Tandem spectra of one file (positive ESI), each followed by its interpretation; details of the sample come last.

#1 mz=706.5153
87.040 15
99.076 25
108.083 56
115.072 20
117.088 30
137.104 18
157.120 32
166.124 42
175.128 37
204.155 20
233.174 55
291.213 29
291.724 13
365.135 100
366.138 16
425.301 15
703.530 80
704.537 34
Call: Low-mass fragments fit 166.124 C10H16NO+. RT = 358 s

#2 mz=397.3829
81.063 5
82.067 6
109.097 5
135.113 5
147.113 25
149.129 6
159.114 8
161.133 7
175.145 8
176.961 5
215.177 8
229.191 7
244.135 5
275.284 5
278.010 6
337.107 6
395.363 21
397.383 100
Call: Ion formula probably C29H49+. RT = 358 s

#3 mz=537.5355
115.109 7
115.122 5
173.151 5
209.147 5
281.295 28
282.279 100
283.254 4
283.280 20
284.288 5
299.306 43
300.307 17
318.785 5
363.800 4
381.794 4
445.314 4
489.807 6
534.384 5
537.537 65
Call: Tentatively N-[2-(hexadecanoylamino)ethyl]hexadecanamide, CCCCCCCCCCCCCCCC(=O)NCCNC(=O)CCCCCCCCCCCCCCC or a related isomer (C34H68N2O2, [M+H]+). Class: Fatty Acyls. This scan alone may not settle the call. RT = 359 s.
Structure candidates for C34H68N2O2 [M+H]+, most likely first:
N-[2-(hexadecanoylamino)ethyl]hexadecanamide, CCCCCCCCCCCCCCCC(=O)NCCNC(=O)CCCCCCCCCCCCCCC, p=62%
other, p=38%
Peaks:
537.537: C34H69N2O2+ precursor
299.306: C18H39N2O+
282.279: C18H36NO+
281.295: C18H37N2+
173.151: C10H21O2+
115.122: C6H15N2+

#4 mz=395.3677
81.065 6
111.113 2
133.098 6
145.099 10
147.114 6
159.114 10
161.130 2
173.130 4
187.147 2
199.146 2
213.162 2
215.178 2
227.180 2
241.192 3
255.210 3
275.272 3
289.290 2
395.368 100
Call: Ion formula probably C29H47+. This scan alone may not settle the call. RT = 361 s.
Peaks:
395.368: C29H47+ precursor
289.290: C21H37+
275.272: C20H35+
255.210: C19H27+
241.192: C18H25+
227.180: C17H23+
215.178: C16H23+
213.162: C16H21+
199.146: C15H19+
187.147: C14H19+
173.130: C13H17+
161.130: C12H17+
147.114: C11H15+
145.099: C11H13+

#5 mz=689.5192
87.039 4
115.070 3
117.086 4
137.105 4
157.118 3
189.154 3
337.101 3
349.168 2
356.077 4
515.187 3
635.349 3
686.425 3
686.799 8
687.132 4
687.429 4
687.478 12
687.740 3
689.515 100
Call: Ion formula probably C36H74NaO10+. This ion alone may not settle the call. RT = 362 s

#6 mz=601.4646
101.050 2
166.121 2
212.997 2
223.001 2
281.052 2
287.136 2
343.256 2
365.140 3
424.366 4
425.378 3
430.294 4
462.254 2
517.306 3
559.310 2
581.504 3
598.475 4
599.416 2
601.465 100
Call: Ion formula probably C32H66NaO8+. This ion alone may not settle the call. RT = 364 s

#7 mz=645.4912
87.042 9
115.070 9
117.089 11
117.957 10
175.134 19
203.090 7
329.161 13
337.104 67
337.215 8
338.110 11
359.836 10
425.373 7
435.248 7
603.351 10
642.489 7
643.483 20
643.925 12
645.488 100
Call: The ion is C34H70NaO9+. This ion alone may not settle the call. RT = 364 s

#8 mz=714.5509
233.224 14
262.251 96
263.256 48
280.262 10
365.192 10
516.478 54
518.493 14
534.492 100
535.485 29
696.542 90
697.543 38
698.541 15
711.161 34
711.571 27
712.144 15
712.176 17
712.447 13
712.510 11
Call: The ion is C40H76NO9+. Class: Sphingolipids. RT = 365 s.
Peaks:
696.542: C40H74NO8+ (loss of H2O)
535.485: C38H63O+
518.493: C34H64NO2+
516.478: C34H62NO2+
280.262: C18H34NO+
262.251: C18H32N+
233.224: C17H29+

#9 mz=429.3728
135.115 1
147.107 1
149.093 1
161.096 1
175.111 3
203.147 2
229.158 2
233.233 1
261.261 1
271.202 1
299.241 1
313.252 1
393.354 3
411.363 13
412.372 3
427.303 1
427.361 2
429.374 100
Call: Ion formula probably C29H49O2+. RT = 365 s.
Peaks:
429.374: C29H49O2+ precursor
411.363: C29H47O+ (loss of H2O)
393.354: C29H45+ (loss of 2 H2O)
313.252: C22H33O+
271.202: C19H27O+
229.158: C16H21O+
175.111: C12H15O+
161.096: C11H13O+
135.115: C10H15+

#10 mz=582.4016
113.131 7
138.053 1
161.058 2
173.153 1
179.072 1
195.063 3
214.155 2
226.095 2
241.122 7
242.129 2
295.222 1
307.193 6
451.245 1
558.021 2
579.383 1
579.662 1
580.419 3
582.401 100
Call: Low-mass fragments fit 113.131 C8H17+. RT = 369 s

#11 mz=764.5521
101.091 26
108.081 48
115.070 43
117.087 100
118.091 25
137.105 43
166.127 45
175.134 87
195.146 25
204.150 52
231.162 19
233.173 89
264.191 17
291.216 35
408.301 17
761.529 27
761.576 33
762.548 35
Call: Low-mass fragments fit 108.081 C7H10N+. RT = 370 s

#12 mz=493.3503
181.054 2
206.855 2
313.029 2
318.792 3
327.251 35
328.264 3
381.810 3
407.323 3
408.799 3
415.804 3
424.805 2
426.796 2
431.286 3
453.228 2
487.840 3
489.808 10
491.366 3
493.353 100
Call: Ion formula probably C27H50NaO6+. RT = 374 s

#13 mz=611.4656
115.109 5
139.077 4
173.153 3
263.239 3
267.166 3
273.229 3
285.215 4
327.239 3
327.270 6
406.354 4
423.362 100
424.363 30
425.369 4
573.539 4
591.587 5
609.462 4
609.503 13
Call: Likely formula C39H62O5 ([M+H]+, ion C39H63O5+). This scan alone may not settle the call. RT = 374 s.
Peaks:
423.362: C30H47O+
327.270: C23H35O+

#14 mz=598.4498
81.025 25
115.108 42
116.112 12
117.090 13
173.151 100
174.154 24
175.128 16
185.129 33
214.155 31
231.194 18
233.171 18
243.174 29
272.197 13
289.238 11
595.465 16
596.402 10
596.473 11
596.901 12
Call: Ion formula probably C30H64NO10+. This scan alone may not settle the call. Some main peaks are unassigned, so the spectrum may be mixed. RT = 378 s

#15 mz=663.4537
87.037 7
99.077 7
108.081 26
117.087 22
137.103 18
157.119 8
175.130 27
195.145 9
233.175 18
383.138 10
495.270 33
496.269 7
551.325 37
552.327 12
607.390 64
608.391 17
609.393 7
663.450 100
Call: Likely formula C42H63O4P ([M+H]+, ion C42H64O4P+). RT = 379 s

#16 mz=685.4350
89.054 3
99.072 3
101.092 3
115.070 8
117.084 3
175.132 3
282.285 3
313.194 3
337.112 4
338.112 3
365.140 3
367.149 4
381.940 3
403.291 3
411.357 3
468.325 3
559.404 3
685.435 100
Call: The ion is C42H63NaO4P+. This ion alone may not settle the call. RT = 380 s

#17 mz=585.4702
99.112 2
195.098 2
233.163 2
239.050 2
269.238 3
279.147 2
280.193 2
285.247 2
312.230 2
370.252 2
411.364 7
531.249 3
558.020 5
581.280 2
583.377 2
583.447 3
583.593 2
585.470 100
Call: The ion is C32H66NaO7+. This ion alone may not settle the call. RT = 385 s

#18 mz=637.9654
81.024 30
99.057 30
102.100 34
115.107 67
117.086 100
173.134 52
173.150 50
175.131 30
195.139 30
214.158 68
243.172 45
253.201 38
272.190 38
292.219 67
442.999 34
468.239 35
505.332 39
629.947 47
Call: Low-mass fragments fit 102.100 C4H12N3+, 99.057 C4H7N2O+. RT = 389 s

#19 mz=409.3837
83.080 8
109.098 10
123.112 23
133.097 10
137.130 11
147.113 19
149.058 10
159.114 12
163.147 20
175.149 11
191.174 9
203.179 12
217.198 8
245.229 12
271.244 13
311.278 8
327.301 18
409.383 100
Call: The ion is C30H49+. This scan alone may not settle the call. RT = 394 s

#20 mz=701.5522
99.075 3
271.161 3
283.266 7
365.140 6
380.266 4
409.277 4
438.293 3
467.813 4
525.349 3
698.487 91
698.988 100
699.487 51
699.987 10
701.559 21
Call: Ion formula probably C38H78NaO9+. This ion alone may not settle the call. Some main peaks are unassigned, so the spectrum may be mixed. RT = 409 s

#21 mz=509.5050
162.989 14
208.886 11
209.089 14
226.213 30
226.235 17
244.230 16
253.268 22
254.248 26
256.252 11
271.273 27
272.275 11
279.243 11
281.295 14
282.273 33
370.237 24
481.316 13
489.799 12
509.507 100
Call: The ion is C32H65N2O2+. This scan alone may not settle the call. Some main peaks are unassigned, so the spectrum may be mixed. RT = 423 s

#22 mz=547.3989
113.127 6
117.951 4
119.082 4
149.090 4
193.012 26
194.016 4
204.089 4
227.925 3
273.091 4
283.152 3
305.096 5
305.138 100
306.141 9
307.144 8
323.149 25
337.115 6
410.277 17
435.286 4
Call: Tentatively Tris(2-ethylhexyl)trimellitate, CCCCC(CC)COC(=O)c1ccc(C(=O)OCC(CC)CCCC)c(C(=O)OCC(CC)CCCC)c1 or a related isomer (C33H54O6, [M+H]+). Class: Benzene and substituted derivatives. RT = 431 s.
Structure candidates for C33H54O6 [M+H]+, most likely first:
Tris(2-ethylhexyl)trimellitate, CCCCC(CC)COC(=O)c1ccc(C(=O)OCC(CC)CCCC)c(C(=O)OCC(CC)CCCC)c1, p=34%
trioctyl benzene-1,2,4-tricarboxylate, CCCCCCCCOC(=O)c1ccc(C(=O)OCCCCCCCC)c(C(=O)OCCCCCCCC)c1, p=20%
CCCCCC(C)COC(=O)c1ccc(C(=O)OCCC(C)CCCC)c(C(=O)OCCCCC(C)CC)c1, p=5%
trioctan-2-yl benzene-1,2,4-tricarboxylate, CCCCCCC(C)OC(=O)c1ccc(C(=O)OC(C)CCCCCC)c(C(=O)OC(C)CCCCCC)c1, p=4%
tris(2-methylheptyl) benzene-1,2,4-tricarboxylate, CCCCCC(C)COC(=O)c1ccc(C(=O)OCC(C)CCCCC)c(C(=O)OCC(C)CCCCC)c1, p=4%
other, p=33%
Peaks:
323.149: C17H23O6+
305.138: C17H21O5+
193.012: C9H5O5+

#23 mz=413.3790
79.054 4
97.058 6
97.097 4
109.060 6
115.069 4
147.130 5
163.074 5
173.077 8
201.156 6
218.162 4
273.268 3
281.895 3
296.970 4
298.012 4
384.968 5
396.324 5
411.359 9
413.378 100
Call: Ion formula probably C29H49O+. This scan alone may not settle the call. RT = 434 s

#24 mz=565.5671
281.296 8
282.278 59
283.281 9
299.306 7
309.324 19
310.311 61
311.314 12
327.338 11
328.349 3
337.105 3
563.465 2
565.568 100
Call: [M+H]+ of C36H72N2O2; probably N-[2-(hexadecanoylamino)ethyl]octadecanamide, CCCCCCCCCCCCCCCCCC(=O)NCCNC(=O)CCCCCCCCCCCCCCC or a near isomer. RT = 442 s.
Structure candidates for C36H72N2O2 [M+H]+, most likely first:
N-[2-(hexadecanoylamino)ethyl]octadecanamide, CCCCCCCCCCCCCCCCCC(=O)NCCNC(=O)CCCCCCCCCCCCCCC, p=72%
other, p=28%
Peaks:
565.568: C36H73N2O2+ precursor
327.338: C20H43N2O+
310.311: C20H40NO+
309.324: C20H41N2+
299.306: C18H39N2O+
282.278: C18H36NO+
281.296: C18H37N2+

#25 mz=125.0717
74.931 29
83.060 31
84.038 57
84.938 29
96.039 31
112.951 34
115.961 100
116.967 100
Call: Ion formula probably C6H9N2O+. RT = 447 s

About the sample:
Sample origin: Homo sapiens
MS platform: maXis
Material: skin
Clinical group: healthy
Data set: DrugMetabolism
Keywords: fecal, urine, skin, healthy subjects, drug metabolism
